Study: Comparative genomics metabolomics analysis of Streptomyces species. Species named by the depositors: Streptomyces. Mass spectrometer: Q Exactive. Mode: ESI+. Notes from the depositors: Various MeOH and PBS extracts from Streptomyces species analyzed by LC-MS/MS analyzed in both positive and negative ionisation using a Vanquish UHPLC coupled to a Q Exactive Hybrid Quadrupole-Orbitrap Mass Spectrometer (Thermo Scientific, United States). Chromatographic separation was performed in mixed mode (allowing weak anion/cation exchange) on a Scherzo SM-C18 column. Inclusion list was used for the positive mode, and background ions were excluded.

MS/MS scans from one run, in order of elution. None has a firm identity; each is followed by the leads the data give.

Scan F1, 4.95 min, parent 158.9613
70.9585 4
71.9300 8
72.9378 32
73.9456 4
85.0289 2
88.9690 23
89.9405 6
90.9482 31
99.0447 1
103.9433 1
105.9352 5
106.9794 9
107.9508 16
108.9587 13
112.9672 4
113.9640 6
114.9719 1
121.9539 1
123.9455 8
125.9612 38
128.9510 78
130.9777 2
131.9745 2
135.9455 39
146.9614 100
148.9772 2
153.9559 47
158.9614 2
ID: Likely inorganic or metal-containing ion.

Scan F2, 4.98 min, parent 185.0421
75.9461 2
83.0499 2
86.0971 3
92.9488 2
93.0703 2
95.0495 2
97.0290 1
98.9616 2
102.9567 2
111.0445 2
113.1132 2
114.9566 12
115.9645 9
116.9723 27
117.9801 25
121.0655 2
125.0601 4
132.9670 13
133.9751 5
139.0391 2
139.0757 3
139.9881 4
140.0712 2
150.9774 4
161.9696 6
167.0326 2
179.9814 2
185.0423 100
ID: Ion formula C6H10NaO5+; adduct and structure open. This ion alone may not settle the call.

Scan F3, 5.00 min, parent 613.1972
70.0659 1
71.0498 1
73.0293 2
81.0341 9 C5H5O+
83.0499 1
85.0290 34 C4H5O2+
91.0396 5 C3H7O3+
97.0289 71 C5H5O2+
99.0448 4 C5H7O2+
103.0395 4
109.0289 9 C6H5O2+
111.0447 1
115.0393 1
127.0392 100 C6H7O3+
129.0550 2
145.0496 72 C6H9O4+
151.0390 1
163.0601 8 C6H11O5+
173.0448 1
199.0613 1
223.0602 1
241.0704 10
253.0708 13 C12H13O6+
271.0814 5 C12H15O7+
289.0933 5 C12H17O8+
307.1021 11
385.1162 1
ID: Best ion formula, uncertain: C24H37O18+.

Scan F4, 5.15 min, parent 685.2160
81.0340 2 C5H5O+
85.0288 7 C4H5O2+
125.8533 1
127.0393 3 C6H7O3+
145.0501 3 C6H9O4+
188.1039 1
203.0525 2 C6H12NaO6+
245.8056 1
259.0794 3 C9H16NaO7+
329.0841 3
347.0945 25
361.1106 21 C13H22NaO10+
365.1038 2 C21H17O6+
379.1220 22 C13H24NaO11+
464.0776 1
510.6888 2
653.1903 3 C24H38NaO19+ (CH4O lost)
662.8170 2
667.2007 9
685.2162 100 precursor
ID: C25H42NaO20+; most likely C25H42O20 as [M+Na]+. No structure assigned.

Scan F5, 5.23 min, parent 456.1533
73.0291 6 C3H5O2+
85.0290 23 C4H5O2+
87.0268 13 C4H7S+
91.0396 11 C3H7O3+
97.0289 13 C5H5O2+
98.9903 3
103.0394 14 C4H7O3+
115.0216 4 C5H7OS+
127.0390 6 C6H7O3+
128.0531 10 C6H10NS+
133.0320 4
144.0655 22 C6H10NO3+
162.0760 12 C6H12NO4+
170.0634 6 C8H12NOS+
174.0584 15 C7H12NO2S+
186.0587 4 C8H12NO2S+
198.0582 6 C9H12NO2S+
199.0425 9 C9H11O3S+
212.0740 4
216.0690 25 C9H14NO3S+
228.0686 3
230.0846 12 C10H16NO3S+
240.0682 3
248.0951 7 C10H18NO4S+
258.0794 7 C11H16NO4S+
276.0900 21 C11H18NO5S+
294.1005 100
456.1534 37 precursor
ID: Best ion formula, uncertain: C17H30NO11S+.

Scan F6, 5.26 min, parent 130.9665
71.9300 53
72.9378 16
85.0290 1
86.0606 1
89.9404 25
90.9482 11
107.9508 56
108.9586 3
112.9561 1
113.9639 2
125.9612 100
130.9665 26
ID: Likely inorganic or metal-containing ion.

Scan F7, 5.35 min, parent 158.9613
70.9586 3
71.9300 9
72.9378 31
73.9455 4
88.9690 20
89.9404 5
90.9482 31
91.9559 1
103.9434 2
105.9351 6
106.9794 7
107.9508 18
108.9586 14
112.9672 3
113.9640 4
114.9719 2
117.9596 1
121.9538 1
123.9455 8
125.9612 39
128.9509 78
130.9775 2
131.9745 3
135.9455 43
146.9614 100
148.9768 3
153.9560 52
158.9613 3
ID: Likely inorganic or metal-containing ion.

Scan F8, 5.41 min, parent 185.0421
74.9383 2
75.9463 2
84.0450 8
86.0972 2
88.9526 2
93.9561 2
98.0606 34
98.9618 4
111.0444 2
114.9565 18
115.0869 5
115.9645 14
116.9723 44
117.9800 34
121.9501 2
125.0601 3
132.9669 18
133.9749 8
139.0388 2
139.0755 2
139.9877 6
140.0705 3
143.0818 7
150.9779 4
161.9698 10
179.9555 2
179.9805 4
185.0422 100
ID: Best ion formula, uncertain: C6H10NaO5+. This ion alone may not settle the call. Much of the strong signal is not assigned to this ion.

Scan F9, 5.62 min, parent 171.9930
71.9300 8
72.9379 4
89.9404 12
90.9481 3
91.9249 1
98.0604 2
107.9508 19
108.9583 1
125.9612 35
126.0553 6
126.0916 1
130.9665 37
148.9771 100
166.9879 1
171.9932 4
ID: Likely inorganic or metal-containing ion.

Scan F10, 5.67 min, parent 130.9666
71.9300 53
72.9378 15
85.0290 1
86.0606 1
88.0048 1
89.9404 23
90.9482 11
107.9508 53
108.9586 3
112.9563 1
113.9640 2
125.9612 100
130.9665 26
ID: Likely inorganic or metal-containing ion.

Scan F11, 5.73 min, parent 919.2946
71.0497 2
81.0342 8 C5H5O+
85.0290 63 C4H5O2+
91.0395 5 C3H7O3+
97.0289 62 C5H5O2+
99.0445 4 C5H7O2+
109.0287 11 C6H5O2+
111.0446 2
127.0392 100 C6H7O3+
129.0552 2
139.9011 2
145.0496 77 C6H9O4+
163.0603 10 C6H11O5+
168.1780 2
173.0448 2
184.7921 2
229.0707 3
235.2887 2
241.0707 9 C11H13O6+
253.0711 18 C12H13O6+
271.0812 8 C12H15O7+
289.0916 5
302.0071 2
307.1026 23 C12H19O9+
325.1126 9
385.1117 2
740.3478 2
ID: Best ion formula, uncertain: C36H55O27+.

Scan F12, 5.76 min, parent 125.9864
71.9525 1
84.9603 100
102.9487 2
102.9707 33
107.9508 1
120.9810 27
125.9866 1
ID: Probably not a sample metabolite as such: calcium adduct ion, CaC3H4NO2+.

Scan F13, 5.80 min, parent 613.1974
73.0290 3
81.0340 9 C5H5O+
83.0497 1
85.0290 35 C4H5O2+
87.9973 1
91.0395 2
94.9616 1
97.0289 69 C5H5O2+
99.0444 5 C5H7O2+
103.0395 5 C4H7O3+
109.0288 8 C6H5O2+
111.0447 2
127.0392 100 C6H7O3+
129.0549 1
145.0496 78 C6H9O4+
163.0602 8 C6H11O5+
199.0610 2
229.0717 2
236.2224 1
241.0701 8
253.0707 13 C12H13O6+
271.0812 4
289.0917 6
307.1024 11 C12H19O9+
549.5853 2
ID: Best ion formula, uncertain: C24H37O18+.

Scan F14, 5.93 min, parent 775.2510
81.0339 7 C5H5O+
85.0289 28 C4H5O2+
91.0394 4 C3H7O3+
91.9187 6
97.0289 68 C5H5O2+
109.0286 10 C6H5O2+
127.0392 100 C6H7O3+
145.0496 83 C6H9O4+
163.0602 8 C6H11O5+
229.0708 4
241.0711 4 C11H13O6+
253.0702 16
255.9406 3
271.0813 8 C12H15O7+
289.0915 5
290.9848 3
307.1032 22 C12H19O9+
471.5020 3
539.4551 3
ID: Best ion formula, uncertain: C30H47O23+.
Possible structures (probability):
- 0.18 OCC1OC(OC2C3COC2C(O)C(OC2C(O)C(CO)OC(OC4C5COC4C(O)C(O)O5)C2O)O3)C(O)C(OC2OC3COC(C3O)C2O)C1O as [M+H]+
- 0.05 OCC1OC(OC2C3COC2C(O)C(OC2C(O)C(CO)OC(OC4C5COC4C(O)C(OC4C(O)C(O)OC(CO)C4O)O5)C2O)O3)C(O)C(O)C1O as [M+H-H2O]+
- 0.77 none of these

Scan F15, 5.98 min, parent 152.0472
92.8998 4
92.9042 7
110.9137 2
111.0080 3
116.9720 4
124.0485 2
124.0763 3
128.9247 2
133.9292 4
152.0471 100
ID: Fragments with one fitting formula: 111.0080 C5H3O3+. Formula: undetermined. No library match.

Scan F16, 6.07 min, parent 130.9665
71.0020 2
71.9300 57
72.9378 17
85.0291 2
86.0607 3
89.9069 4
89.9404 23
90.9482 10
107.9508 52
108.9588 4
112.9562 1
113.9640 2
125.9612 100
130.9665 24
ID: Likely inorganic or metal-containing ion.

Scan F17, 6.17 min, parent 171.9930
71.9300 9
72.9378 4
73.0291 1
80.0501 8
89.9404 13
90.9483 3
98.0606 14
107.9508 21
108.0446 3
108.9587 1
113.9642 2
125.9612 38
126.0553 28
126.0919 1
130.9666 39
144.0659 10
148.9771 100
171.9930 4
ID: Probably not a sample metabolite as such: iron adduct ion, FeC4H8N2O2+.

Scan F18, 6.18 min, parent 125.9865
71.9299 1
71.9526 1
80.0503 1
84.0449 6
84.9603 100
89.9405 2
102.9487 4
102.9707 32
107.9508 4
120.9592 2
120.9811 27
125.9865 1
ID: Probably not a sample metabolite as such: calcium adduct ion, CaC3H4NO2+.

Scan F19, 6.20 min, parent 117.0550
71.0134 4 C3H3O2+ (C2H6O lost)
71.0499 100 C4H7O+ (CH2O2 lost)
73.0290 11 C3H5O2+ (C2H4O lost)
74.9381 6
75.0268 2
75.0444 2
75.9360 5
76.0263 6
76.0300 2
80.9454 2
81.0341 16 C5H5O+ (2 H2O lost)
85.0295 2
92.9486 2
93.0371 11
93.9461 2
94.0361 18
94.0418 3
94.0582 2
98.9617 6
98.9847 9
99.0445 84 C5H7O2+ (H2O lost)
100.0763 3
111.9568 3
117.0549 64 precursor
ID: C5H9O3+; most likely C5H8O3 as [M+H]+. No structure assigned.
